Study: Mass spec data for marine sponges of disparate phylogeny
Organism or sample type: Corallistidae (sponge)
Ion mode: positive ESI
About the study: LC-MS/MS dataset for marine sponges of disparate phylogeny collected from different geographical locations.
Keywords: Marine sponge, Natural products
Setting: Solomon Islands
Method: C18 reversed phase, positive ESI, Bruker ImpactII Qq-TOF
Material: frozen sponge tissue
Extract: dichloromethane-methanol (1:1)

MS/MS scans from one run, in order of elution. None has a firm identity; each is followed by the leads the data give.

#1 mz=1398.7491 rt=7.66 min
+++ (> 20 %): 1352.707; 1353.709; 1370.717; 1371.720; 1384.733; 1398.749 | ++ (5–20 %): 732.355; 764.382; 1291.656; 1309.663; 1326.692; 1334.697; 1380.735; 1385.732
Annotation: Neutral losses: C2H4 to 1370.717, C2H6O to 1352.707.

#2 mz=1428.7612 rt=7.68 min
+++ (> 20 %): 778.397; 1378.723 [C66H100N13O19+ (loss of CH6O2)]; 1428.760 [C67H106N13O21+ (precursor)] | ++ (5–20 %): 728.360; 779.399; 1360.714; 1361.715; 1379.726; 1380.727; 1396.732 [C66H102N13O20+ (loss of CH4O)]; 1397.736; 1410.749 [C67H104N13O20+ (loss of H2O)]; 1411.752 | + (≤ 5 %): 1362.720
Annotation: Best ion formula, uncertain: C67H106N13O21+.

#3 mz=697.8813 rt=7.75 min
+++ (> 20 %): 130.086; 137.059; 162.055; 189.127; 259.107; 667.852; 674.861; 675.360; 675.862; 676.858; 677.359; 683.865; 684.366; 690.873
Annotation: Unassigned.

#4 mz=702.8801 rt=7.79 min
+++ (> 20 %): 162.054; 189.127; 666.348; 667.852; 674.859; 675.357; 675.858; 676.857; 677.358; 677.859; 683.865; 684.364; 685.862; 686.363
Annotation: Unassigned.

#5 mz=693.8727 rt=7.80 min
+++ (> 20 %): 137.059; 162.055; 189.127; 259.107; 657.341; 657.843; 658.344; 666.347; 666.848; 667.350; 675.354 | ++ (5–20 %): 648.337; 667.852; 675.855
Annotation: Neutral losses: H2O to 675.855.

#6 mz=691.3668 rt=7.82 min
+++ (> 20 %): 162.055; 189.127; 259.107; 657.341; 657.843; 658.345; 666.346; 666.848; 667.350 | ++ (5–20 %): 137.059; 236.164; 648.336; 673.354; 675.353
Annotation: Neutral losses: H2O to 673.354.

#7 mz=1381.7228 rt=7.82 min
+++ (> 20 %): 1313.676; 1314.678; 1363.710 [C66H99N12O19+ (loss of H2O)]; 1381.721 [C66H101N12O20+ (precursor)] | ++ (5–20 %): 273.123; 715.402; 926.497; 1295.663; 1296.666; 1315.683; 1331.681; 1332.690; 1364.717; 1365.719
Annotation: Best ion formula, uncertain: C66H101N12O20+. Another ion of the same compound would help confirm this.

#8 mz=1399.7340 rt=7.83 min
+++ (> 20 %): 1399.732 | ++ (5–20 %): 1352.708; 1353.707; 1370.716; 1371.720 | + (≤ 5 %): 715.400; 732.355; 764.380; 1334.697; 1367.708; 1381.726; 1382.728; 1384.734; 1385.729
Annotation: Best ion formula, uncertain: C66H103N12O21+. This scan alone may not settle the call.

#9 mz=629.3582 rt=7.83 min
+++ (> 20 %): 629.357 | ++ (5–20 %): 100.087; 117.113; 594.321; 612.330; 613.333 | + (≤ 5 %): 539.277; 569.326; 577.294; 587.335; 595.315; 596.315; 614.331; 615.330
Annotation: Neutral losses: NH3 to 612.330, H2O + NH3 to 594.321. Fragments with one fitting formula: 117.113 C4H13N4+. Formula candidates: C38H49N2O6+ (score 0.35, explains 90%); C33H49N4O8+ (score 0.10, explains 92%); C34H53N4O3S2+ (score 0.09, explains 100%).

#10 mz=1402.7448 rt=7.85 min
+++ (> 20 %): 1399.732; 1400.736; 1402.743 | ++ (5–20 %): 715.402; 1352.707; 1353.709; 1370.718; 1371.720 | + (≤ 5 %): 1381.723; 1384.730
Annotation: Best ion formula, uncertain: C65H104N13O21+.

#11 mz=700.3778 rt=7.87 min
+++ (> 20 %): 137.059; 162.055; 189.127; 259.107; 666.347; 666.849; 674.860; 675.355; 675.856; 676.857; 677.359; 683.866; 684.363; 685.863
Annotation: Unknown.

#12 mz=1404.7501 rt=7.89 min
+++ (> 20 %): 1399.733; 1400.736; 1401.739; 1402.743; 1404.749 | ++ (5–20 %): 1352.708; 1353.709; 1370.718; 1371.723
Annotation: Best ion formula, uncertain: C65H104N13O21+. The selected precursor is its M+2 isotope peak.

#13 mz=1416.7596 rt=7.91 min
+++ (> 20 %): 1416.758 [C66H106N13O21+ (precursor)] | ++ (5–20 %): 1366.722 [C65H100N13O19+ (loss of CH6O2)]; 1384.732 [C65H102N13O20+ (loss of CH4O)]; 1385.734; 1398.746 [C66H104N13O20+ (loss of H2O)] | + (≤ 5 %): 778.396; 779.401; 1367.724; 1386.738; 1399.749; 1400.749; 1412.762; 1413.765; 1414.767
Annotation: Likely formula C66H105N13O21 ([M+H]+, ion C66H106N13O21+).
Candidates, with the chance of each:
- CCC(C)C=C(C)C=CC(O)C(C)(O)C(=O)NCC(=O)NC(C(=O)NC(C(=O)NC(C(=O)NC1C(=O)NC(COC)C(=O)NCC(=O)NC(C)C(=O)N(C)C(C(C)O)C(=O)NC(C(OC)c2ccc(O)cc2)C(=O)N2CCCCC2C(=O)OC1C(C)C)C(C)C(C)C(N)=O)C(C)N)C(C)O as [M+H]+ (0.52)
- papuamide C, CC=C(NC(=O)C(NC(=O)CNC(=O)C(C)(O)C(O)C=CC(C)=CC(C)CC)C(C)O)C(=O)NC(C(=O)NC1C(=O)NC(COC)C(=O)NCC(=O)NC(C)C(=O)N(C)C(C(C)O)C(=O)NC(C(OC)c2ccc(O)cc2)C(=O)N2CCCCC2C(=O)OC1C(C)C)C(C)C(C)C(N)=O as [M+NH4]+ (0.07)
- CCC(C)C=C(C)C=CC(O)C(C)(O)C(=O)NCC(=O)NC(C(=O)NC(C(=O)NC(C(=O)NC1C(=O)NC(COC)C(=O)NCC(=O)NC(C)C(=O)N(C)C(C(C)O)C(=O)NC(Cc2ccc(O)c(OC)c2)C(=O)N2CCCCC2C(=O)OC1C(C)C)C(C)C(C)C(N)=O)C(C)N)C(C)O as [M+H]+ (0.06)
- something else (0.35)

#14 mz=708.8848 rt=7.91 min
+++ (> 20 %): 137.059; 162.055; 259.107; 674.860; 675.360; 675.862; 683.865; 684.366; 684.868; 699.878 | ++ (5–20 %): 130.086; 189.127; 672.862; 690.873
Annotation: Neutral losses: H2O to 690.873, 2 H2O to 672.862.

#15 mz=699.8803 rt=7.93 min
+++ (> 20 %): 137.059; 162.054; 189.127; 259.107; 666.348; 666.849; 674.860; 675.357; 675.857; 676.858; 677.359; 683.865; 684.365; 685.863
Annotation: Unassigned.

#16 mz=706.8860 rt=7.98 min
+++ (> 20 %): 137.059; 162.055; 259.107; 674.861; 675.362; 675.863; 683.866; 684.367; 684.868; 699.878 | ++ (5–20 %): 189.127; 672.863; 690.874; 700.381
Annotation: Neutral losses: CH4O to 674.861.

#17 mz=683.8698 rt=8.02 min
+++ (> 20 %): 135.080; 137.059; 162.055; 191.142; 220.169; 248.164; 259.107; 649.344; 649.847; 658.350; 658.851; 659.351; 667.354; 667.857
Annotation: No confident match or formula.

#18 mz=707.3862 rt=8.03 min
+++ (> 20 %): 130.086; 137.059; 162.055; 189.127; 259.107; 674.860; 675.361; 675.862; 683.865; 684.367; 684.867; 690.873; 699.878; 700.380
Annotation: Neutral losses: CH4O to 675.361.

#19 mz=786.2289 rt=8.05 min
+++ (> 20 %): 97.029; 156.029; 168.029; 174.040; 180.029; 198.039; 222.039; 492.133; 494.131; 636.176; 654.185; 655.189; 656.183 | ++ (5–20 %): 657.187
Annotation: Neutral losses: C5H8O4 to 654.185.

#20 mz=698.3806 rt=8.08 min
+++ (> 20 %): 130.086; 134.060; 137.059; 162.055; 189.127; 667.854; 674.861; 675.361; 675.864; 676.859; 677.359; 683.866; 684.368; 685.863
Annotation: Unassigned.

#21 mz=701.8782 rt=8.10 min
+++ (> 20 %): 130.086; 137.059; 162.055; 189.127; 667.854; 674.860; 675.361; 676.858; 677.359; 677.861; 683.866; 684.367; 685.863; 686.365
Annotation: Neutral losses: H2O to 683.866, HCN to 674.860.

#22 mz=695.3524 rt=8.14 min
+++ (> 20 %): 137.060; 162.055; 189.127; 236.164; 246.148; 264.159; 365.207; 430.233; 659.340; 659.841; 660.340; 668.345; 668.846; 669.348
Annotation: Unknown.

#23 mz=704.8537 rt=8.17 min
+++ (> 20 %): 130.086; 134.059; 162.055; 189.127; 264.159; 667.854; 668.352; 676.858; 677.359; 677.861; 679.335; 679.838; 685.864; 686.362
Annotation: Neutral losses: CO to 676.858.

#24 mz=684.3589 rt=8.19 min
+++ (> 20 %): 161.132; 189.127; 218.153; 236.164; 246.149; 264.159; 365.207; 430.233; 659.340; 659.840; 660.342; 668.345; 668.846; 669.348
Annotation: Fragments with one fitting formula: 161.132 C12H17+.

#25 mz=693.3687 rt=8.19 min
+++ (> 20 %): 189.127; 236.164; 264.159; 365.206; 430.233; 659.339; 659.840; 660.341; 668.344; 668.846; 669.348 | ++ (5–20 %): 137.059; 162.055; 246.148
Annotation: Not annotated.

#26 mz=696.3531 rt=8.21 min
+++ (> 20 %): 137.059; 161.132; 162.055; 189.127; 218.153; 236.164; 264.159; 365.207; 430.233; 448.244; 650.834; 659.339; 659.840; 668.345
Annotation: Fragments with one fitting formula: 161.132 C12H17+.

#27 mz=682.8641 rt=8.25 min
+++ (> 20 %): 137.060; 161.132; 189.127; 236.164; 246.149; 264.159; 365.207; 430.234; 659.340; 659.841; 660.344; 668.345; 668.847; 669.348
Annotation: Not annotated.

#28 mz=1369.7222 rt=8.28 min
+++ (> 20 %): 248.164 [C15H22NO2+]; 273.124; 714.345; 732.356; 764.381; 1301.676; 1302.678; 1319.687 [C64H95N12O18+ (loss of CH6O2)]; 1320.689; 1351.713 [C65H99N12O19+ (loss of H2O)]; 1352.716; 1353.719 | ++ (5–20 %): 432.249; 588.339
Annotation: Tentatively CC=C(NC(=O)C(NC(=O)CNC(=O)C(C)C(O)C=CC(C)=CC(C)CC)C(C)O)C(=O)NC(C(=O)NC1C(=O)NC(COC)C(=O)NCC(=O)NC(C)C(=O)NC(C(C)O)C(=O)NC(C(OC)c2ccc(O)cc2)C(=O)N2CCCCC2C(=O)OC1C(C)C)C(C)C(C)C(N)=O or a related isomer (C65H100N12O20, [M+H]+).
Candidates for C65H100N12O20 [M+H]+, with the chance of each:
- CC=C(NC(=O)C(NC(=O)CNC(=O)C(C)C(O)C=CC(C)=CC(C)CC)C(C)O)C(=O)NC(C(=O)NC1C(=O)NC(COC)C(=O)NCC(=O)NC(C)C(=O)NC(C(C)O)C(=O)NC(C(OC)c2ccc(O)cc2)C(=O)N2CCCCC2C(=O)OC1C(C)C)C(C)C(C)C(N)=O (0.69)
- something else (0.31)

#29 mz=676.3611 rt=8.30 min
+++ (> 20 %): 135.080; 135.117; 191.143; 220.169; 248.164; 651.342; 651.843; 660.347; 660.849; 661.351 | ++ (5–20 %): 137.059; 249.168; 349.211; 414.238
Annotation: Fragments with one fitting formula: 135.117 C10H15+.
